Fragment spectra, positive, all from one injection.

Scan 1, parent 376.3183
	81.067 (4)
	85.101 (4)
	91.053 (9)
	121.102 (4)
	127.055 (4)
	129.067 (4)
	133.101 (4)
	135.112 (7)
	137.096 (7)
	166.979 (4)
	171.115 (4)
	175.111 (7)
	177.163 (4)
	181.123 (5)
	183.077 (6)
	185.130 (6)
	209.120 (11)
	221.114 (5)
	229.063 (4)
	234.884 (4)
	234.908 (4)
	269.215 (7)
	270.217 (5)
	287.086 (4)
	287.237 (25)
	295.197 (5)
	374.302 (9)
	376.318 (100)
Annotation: Low-mass fragments fit 133.101 C10H13+, 121.102 C9H13+, 85.101 C6H13+. No confident formula. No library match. Eluted at 9.7 min.

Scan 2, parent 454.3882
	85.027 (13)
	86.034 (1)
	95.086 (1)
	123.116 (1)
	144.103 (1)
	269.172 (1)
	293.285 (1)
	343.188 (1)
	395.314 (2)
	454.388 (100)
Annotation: A weak lead: CAR 20:1, C27H52NO4, [M]+. Eluted at 9.7 min.
Peak assignments: 85.027 C4H5O2+; 95.086 C7H11+; 123.116 C9H15+; 269.172 C15H25O4+; 395.314 C24H43O4+ (C3H9N lost); 454.388 precursor

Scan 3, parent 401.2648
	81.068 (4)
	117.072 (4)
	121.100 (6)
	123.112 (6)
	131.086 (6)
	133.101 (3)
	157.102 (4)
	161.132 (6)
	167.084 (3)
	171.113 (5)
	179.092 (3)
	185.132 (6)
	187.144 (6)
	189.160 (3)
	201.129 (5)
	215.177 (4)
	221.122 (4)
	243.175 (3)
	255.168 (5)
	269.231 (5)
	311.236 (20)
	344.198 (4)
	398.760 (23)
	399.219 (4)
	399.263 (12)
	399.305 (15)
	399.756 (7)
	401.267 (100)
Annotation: Ion formula probably C23H38NaO4+. This ion alone may not settle the call. Eluted at 9.7 min.

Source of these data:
Source: Mus musculus
Instrument: Bruker impact HD (Q-TOF)
Study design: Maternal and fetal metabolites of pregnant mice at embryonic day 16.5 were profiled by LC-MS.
Sample: time: embryonic day 16.5
Data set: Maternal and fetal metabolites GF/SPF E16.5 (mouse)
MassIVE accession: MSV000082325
